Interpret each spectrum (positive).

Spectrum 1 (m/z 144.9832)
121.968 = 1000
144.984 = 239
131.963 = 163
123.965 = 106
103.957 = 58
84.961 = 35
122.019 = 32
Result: Reads as inorganic or metal-containing ion. (p = 0.80). RT 6.3 min.

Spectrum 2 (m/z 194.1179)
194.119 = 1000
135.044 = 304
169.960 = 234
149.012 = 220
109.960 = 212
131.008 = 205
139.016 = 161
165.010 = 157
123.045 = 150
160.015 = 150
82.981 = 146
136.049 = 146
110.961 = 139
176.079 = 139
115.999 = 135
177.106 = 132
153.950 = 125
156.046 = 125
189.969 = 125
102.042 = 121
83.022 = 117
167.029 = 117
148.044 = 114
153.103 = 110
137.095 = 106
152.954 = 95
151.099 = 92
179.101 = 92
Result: Best ion formula, uncertain: C11H16NO2+. Some main peaks are unassigned, so the spectrum may be mixed. RT 5.5 min.

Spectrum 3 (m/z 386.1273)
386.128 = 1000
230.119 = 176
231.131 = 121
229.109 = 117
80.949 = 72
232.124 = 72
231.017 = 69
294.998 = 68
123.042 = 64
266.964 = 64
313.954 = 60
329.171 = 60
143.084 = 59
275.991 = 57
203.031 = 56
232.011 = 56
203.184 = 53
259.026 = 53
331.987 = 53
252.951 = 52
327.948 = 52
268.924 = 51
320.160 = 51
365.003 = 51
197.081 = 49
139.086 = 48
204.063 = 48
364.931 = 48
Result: Best ion formula, uncertain: C18H20N5O3S+. A better scan would help confirm this. RT 6.9 min.

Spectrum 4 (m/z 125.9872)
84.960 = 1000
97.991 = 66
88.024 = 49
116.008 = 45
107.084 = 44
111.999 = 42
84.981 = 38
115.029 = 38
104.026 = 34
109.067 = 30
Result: Reads as inorganic or metal-containing ion. (p = 0.80). RT 5.8 min.

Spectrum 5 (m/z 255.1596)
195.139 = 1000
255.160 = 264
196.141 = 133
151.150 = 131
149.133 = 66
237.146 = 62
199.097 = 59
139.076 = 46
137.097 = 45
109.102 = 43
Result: C14H23O4+; most likely C14H22O4 as [M+H]+. No structure assigned. (p = 0.85). RT 6.4 min.
Fragment ions: 255.160 = C14H23O4+ precursor | 199.097 = C10H15O4+ loss of C4H8 | 195.139 = C12H19O2+ loss of C2H4O2 | 151.150 = C11H19+ loss of C3H4O4 | 149.133 = C11H17+ loss of C3H6O4 | 139.076 = C8H11O2+ loss of C6H12O2 | 137.097 = C9H13O+ loss of C5H10O3 | 109.102 = C8H13+ loss of C6H10O4

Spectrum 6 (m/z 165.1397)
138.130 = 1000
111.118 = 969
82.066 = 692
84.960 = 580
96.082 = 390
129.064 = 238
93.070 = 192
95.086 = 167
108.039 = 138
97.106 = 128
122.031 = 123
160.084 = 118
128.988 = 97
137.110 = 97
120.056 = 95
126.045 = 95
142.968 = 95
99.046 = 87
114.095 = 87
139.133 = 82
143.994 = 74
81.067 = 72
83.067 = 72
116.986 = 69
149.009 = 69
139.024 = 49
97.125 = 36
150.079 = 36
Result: Best ion formula, uncertain: C10H17N2+. The call may need more than this one scan. (p = 0.77). RT 6.1 min.
Candidates for C10H16N2 [M+H]+, with the chance of each: 25% 2,5-diisocyano-2,5-dimethylhexane, [C-]#[N+]C(C)(C)CCC(C)(C)[N+]#[C-] | 11% 1,8-diisocyanooctane, [C-]#[N+]CCCCCCCC[N+]#[C-] | 8% 2,2,5,5-tetramethylhexanedinitrile, CC(C)(C#N)CCC(C)(C)C#N | 4% 2,5-diisocyano-2,4-dimethylhexane, [C-]#[N+]C(C)C(C)CC(C)(C)[N+]#[C-] | 52% other
Fragment ions: 111.118 = C8H15+ loss of C2H2N2 | 96.082 = C6H10N+ loss of C4H7N | 95.086 = C7H11+ loss of C3H6N2 | 93.070 = C7H9+ loss of C3H8N2 | 82.066 = C5H8N+ loss of C5H9N

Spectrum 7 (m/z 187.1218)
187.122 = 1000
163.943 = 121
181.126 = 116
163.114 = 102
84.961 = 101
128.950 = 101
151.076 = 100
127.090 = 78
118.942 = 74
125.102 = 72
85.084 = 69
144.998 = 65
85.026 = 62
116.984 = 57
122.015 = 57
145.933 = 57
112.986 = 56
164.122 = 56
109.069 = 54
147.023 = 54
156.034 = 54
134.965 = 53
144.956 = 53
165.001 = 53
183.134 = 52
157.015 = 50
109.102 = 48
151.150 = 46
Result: Best ion formula, uncertain: C10H16N2Na+. Another ion of the same compound would help confirm this. RT 6.1 min.

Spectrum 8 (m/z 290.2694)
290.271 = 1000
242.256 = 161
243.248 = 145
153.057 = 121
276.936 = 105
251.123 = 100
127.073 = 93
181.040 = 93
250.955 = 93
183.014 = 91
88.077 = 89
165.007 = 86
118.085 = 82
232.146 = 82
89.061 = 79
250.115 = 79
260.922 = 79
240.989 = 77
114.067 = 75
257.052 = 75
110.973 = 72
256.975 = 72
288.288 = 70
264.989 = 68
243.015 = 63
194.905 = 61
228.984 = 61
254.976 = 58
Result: Best ion formula, uncertain: C16H36NO3+. The call may need more than this one scan. RT 6.8 min.

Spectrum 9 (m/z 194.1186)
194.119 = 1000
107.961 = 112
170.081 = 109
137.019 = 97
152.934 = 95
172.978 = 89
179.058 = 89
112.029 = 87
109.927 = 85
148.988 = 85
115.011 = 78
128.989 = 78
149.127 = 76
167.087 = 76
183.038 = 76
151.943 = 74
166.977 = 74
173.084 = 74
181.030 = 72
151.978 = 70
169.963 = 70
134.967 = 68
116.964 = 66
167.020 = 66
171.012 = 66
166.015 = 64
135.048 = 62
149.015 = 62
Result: Best ion formula, uncertain: C11H16NO2+. A better scan would help confirm this. RT 6.0 min.

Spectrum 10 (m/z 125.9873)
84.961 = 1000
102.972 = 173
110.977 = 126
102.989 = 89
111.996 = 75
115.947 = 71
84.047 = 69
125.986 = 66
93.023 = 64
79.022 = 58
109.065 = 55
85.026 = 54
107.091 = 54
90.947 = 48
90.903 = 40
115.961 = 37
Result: Reads as inorganic or metal-containing ion. (p = 0.80). RT 6.4 min.

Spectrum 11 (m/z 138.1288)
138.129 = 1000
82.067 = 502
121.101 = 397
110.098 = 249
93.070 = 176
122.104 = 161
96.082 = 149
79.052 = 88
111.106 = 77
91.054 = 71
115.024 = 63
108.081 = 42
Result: Losses from the precursor: C2H4 to 110.098, C3H6 to 96.082, C4H8 to 82.067. RT 6.7 min.

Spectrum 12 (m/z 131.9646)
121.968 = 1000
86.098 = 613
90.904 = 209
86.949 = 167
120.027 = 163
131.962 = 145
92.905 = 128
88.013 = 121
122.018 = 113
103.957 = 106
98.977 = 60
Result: Reads as inorganic or metal-containing ion. A better scan would help confirm this. (p = 0.77). RT 7.2 min.

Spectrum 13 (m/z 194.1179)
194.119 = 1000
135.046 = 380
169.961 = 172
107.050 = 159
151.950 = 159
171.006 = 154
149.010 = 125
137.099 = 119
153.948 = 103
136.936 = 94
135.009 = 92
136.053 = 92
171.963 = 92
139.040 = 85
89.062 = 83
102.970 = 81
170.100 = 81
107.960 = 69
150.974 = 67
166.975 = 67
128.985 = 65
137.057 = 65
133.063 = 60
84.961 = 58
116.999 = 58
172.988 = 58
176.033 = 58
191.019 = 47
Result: Best ion formula, uncertain: C11H16NO2+. Some main peaks are unassigned, so the spectrum may be mixed. RT 7.2 min.

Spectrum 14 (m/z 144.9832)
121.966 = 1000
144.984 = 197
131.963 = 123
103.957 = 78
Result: Reads as inorganic or metal-containing ion. (p = 0.80). RT 6.8 min.

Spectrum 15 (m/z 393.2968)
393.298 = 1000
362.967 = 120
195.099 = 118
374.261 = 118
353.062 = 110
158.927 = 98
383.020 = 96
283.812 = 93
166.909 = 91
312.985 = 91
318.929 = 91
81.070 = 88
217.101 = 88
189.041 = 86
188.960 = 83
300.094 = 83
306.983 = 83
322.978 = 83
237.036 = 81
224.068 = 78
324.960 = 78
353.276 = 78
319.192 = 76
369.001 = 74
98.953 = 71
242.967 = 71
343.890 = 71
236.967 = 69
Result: Best ion formula, uncertain: C22H42NaO4+. Another ion of the same compound would help confirm this. RT 6.8 min.

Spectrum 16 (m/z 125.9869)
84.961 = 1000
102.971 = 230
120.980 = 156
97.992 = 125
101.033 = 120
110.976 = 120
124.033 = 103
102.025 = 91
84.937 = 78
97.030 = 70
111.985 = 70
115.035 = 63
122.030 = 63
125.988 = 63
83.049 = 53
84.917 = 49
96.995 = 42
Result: Reads as inorganic or metal-containing ion. (p = 0.80). RT 7.2 min.

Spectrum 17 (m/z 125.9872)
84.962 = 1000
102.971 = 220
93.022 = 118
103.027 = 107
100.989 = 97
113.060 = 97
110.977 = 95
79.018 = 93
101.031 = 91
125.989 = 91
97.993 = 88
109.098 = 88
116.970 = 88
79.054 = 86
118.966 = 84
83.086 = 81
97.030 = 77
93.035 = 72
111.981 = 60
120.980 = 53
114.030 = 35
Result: Reads as inorganic or metal-containing ion. A better scan would help confirm this. (p = 0.59). RT 5.1 min.

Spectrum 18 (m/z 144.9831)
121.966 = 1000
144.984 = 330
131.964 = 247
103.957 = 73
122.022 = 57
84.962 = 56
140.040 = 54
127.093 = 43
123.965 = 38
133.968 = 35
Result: Reads as chromium adduct ion (CrC2H7NO3+). (p = 0.86). RT 5.7 min.

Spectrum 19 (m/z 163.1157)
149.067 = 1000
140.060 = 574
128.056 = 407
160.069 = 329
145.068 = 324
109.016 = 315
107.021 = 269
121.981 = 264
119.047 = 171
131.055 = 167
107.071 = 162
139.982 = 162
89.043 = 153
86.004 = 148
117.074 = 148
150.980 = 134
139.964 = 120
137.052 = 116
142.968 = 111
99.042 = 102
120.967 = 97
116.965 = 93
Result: Losses from the precursor: C2H6O to 117.074. RT 5.5 min.

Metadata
Mass spectrometer: maXis 4G
Run type: blank
Study: GF vs SPF murine portal peripheral blood
MassIVE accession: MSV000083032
